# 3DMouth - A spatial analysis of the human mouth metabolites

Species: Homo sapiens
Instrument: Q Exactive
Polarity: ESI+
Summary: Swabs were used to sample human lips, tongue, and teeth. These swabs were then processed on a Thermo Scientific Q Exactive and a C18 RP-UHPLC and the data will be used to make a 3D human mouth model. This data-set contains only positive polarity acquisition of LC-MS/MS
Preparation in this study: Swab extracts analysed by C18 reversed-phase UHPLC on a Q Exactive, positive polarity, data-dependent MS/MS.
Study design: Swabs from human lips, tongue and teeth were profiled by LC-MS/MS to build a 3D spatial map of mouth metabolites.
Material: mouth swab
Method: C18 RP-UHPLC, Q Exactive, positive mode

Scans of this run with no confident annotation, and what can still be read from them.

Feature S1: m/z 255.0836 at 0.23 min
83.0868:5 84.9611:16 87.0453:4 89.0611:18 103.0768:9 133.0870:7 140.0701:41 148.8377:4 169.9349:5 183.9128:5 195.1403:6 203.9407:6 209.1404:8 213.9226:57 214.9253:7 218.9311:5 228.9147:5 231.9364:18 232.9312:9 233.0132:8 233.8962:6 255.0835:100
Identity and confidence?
Tentative composition C10H16NaO6+. This ion alone may not settle the call. Some main peaks are unassigned, so the spectrum may be mixed.

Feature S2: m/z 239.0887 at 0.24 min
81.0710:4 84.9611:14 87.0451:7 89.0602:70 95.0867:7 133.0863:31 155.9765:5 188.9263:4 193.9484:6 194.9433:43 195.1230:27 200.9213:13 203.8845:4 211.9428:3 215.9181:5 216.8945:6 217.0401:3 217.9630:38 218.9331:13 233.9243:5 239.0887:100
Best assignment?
Tentative composition C10H16NaO5+. This ion alone may not settle the call.

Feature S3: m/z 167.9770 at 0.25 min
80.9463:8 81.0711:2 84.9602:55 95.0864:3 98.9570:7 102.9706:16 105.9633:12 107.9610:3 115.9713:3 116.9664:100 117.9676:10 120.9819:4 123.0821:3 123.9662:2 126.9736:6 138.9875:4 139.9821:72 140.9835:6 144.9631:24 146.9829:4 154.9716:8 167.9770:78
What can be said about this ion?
Likely inorganic or metal-containing ion. (p = 0.80)

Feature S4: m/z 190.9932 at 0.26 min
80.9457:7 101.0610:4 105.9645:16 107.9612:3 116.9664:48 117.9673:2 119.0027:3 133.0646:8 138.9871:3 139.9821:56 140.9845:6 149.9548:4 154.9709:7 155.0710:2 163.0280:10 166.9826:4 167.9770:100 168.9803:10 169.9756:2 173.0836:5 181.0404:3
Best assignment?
Likely inorganic or metal-containing ion. (p = 0.80)

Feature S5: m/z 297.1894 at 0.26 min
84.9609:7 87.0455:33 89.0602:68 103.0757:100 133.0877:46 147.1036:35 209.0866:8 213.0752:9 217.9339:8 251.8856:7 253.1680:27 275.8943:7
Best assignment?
C13H29O7+; most likely C13H28O7 as [M+H]+. No structure assigned. Class: Organooxygen compounds. A better scan would help confirm this. (p = 0.83).
Fragment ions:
- 87.0455 C4H7O2+
- 89.0602 C4H9O2+
- 103.0757 C5H11O2+ (C8H18O5 lost)
- 147.1036 C7H15O3+ (C6H14O4 lost)
- 253.1680 C11H25O6+ (C2H4O lost)
Possible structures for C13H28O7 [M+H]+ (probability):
- hexaethylene glycol monomethyl ether, COCCOCCOCCOCCOCCOCCO, p=38%
- not listed, p=62%

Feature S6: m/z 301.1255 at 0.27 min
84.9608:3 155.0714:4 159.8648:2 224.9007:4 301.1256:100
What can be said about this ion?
Tentative composition C12H22NaO7+. A better scan would help confirm this.

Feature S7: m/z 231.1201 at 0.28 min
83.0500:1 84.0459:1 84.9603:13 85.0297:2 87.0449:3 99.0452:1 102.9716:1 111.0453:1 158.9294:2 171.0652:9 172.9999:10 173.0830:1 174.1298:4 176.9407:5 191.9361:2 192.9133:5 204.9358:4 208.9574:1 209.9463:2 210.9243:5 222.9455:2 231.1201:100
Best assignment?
Tentative composition C9H20NaO5+. A better scan would help confirm this.

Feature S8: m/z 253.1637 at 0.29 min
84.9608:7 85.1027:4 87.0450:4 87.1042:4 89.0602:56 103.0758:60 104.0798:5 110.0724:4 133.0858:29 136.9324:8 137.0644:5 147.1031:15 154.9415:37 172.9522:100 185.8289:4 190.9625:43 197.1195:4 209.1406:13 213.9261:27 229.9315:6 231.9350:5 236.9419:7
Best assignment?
Tentative composition C11H25O6+.

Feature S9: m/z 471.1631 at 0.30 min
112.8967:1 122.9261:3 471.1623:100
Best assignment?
Ion formula C20H32KO10+; adduct and structure open. This ion alone may not settle the call.

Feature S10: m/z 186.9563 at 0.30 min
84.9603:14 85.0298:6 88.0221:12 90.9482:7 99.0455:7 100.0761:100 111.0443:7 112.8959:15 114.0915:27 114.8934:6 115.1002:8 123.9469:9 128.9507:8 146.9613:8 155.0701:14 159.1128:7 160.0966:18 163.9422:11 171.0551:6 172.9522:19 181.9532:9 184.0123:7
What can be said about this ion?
Likely inorganic or metal-containing ion. A better scan would help confirm this. (p = 0.78)

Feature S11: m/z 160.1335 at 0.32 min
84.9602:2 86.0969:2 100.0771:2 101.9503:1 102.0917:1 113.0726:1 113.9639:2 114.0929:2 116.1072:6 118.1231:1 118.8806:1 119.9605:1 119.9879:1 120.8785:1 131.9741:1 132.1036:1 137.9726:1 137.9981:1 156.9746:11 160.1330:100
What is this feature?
Ion formula C8H18NO2+; adduct and structure open.

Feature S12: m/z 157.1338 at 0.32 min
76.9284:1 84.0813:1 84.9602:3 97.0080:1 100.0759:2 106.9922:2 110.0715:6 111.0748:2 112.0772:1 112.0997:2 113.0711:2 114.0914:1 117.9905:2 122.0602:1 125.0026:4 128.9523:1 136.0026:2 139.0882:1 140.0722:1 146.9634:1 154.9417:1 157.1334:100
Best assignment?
C8H17N2O+; most likely C8H16N2O as [M+H]+. No structure assigned.

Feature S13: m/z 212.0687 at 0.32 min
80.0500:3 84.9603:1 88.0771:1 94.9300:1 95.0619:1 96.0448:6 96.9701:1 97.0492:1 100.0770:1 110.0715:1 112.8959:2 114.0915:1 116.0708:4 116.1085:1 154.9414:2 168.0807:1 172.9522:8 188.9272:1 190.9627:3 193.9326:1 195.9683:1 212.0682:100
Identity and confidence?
Ion formula C8H15KNO3+; adduct and structure open. This ion alone may not settle the call.

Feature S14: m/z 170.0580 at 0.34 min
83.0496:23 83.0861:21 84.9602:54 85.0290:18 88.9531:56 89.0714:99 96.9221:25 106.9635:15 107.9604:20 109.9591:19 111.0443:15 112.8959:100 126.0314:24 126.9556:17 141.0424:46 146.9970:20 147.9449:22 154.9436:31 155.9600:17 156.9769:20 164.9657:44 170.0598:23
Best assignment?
Tentative composition C9H9NNaO+. This ion alone may not settle the call. Some main peaks are unassigned, so the spectrum may be mixed.

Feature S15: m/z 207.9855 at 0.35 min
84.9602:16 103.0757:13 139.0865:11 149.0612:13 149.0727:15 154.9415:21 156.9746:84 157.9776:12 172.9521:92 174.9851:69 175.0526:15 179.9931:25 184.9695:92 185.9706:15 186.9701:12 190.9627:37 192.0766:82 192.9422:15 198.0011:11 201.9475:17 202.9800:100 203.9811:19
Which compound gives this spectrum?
Likely inorganic or metal-containing ion. (p = 0.80)

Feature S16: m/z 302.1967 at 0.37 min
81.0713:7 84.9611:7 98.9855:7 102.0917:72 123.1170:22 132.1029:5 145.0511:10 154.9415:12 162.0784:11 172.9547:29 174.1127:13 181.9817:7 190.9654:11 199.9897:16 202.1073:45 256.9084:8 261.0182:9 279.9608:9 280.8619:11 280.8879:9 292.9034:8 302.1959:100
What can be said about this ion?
Tentative composition C15H28NO5+. (p = 0.59).
Fragment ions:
- 81.0713 C6H9+
- 102.0917 C5H12NO+
- 123.1170 C9H15+ (C6H13NO5 lost)
- 132.1029 C6H14NO2+ (C9H14O3 lost)
- 145.0511 C6H9O4+ (C9H19NO lost)
- 162.0784 C6H12NO4+ (C9H16O lost)
- 174.1127 C8H16NO3+ (C7H12O2 lost)
- 202.1073 C9H16NO4+ (C6H12O lost)
- 302.1959 precursor
Possible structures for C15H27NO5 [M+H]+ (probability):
- CCON1C(C)(C)CC(OC(=O)CCC(=O)O)CC1(C)C, p=5%
- CC1(C)CC(OC(=O)CCC(=O)O)CC(C)(C)N1CCO, p=5%
- not listed, p=90%

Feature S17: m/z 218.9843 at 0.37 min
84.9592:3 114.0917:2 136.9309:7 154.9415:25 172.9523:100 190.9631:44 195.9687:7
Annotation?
Likely inorganic or metal-containing ion. (p = 0.80)

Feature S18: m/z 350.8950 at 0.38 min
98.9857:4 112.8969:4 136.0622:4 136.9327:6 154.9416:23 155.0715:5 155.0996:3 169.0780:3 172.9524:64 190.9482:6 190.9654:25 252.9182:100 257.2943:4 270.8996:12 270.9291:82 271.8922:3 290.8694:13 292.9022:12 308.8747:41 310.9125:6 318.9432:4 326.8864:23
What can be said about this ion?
Likely inorganic or metal-containing ion. (p = 0.80)

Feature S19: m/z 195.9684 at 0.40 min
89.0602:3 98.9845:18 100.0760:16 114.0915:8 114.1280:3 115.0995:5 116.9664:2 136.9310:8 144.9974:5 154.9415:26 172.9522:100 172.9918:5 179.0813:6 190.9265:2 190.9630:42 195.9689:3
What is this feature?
Likely inorganic or metal-containing ion. (p = 0.80)

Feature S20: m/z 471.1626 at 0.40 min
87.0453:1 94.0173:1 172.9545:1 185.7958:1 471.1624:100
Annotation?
Tentative composition C20H32KO10+. This ion alone may not settle the call.

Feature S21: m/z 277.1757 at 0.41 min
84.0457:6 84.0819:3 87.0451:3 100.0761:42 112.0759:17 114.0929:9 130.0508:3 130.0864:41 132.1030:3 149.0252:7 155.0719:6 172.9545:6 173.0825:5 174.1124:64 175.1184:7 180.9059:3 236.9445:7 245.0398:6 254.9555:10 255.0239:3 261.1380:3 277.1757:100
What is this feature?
C12H25N2O5+; most likely C12H24N2O5 as [M+H]+. No structure assigned. Class: Oxazinanes. (p = 0.89).
Fragment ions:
- 84.0457 C4H6NO+ (C8H19NO4 lost)
- 84.0819 C5H10N+ (C7H15NO5 lost)
- 100.0761 C5H10NO+ (C7H15NO4 lost)
- 112.0759 C6H10NO+ (C6H15NO4 lost)
- 114.0929 C6H12NO+ (C6H13NO4 lost)
- 130.0508 C5H8NO3+ (C7H17NO2 lost)
- 130.0864 C6H12NO2+ (C6H13NO3 lost)
- 132.1030 C6H14NO2+ (C6H11NO3 lost)
- 149.0252 C8H5O3+ (C4H20N2O2 lost)
- 173.0825 C8H13O4+ (C4H12N2O lost)
- 174.1124 C8H16NO3+ (C4H9NO2 lost)
- 277.1757 precursor
Possible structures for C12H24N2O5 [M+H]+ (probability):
- [O-][N+]1(CCOCC[N+]2([O-])CCOCC2)CCOCC1 (in silico), p=15%
- 4-[2-(2-morpholin-4-yloxyethoxy)ethoxy]morpholine, C(CON1CCOCC1)OCCON1CCOCC1, p=4%
- not listed, p=81%

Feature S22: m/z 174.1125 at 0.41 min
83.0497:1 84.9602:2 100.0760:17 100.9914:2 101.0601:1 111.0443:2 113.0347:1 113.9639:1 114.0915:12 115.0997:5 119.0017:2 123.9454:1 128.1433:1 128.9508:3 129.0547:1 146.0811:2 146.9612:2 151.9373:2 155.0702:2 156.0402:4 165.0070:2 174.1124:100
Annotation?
Ion formula C8H16NO3+; adduct and structure open. A better scan would help confirm this. (p = 0.97).
Fragment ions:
- 83.0497 C5H7O+ (C3H9NO2 lost)
- 100.0760 C5H10NO+ (C3H6O2 lost)
- 101.0601 C5H9O2+ (C3H7NO lost)
- 111.0443 C6H7O2+ (C2H9NO lost)
- 114.0915 C6H12NO+ (C2H4O2 lost)
- 129.0547 C6H9O3+ (C2H7N lost)
- 146.0811 C6H12NO3+ (C2H4 lost)
- 174.1124 precursor
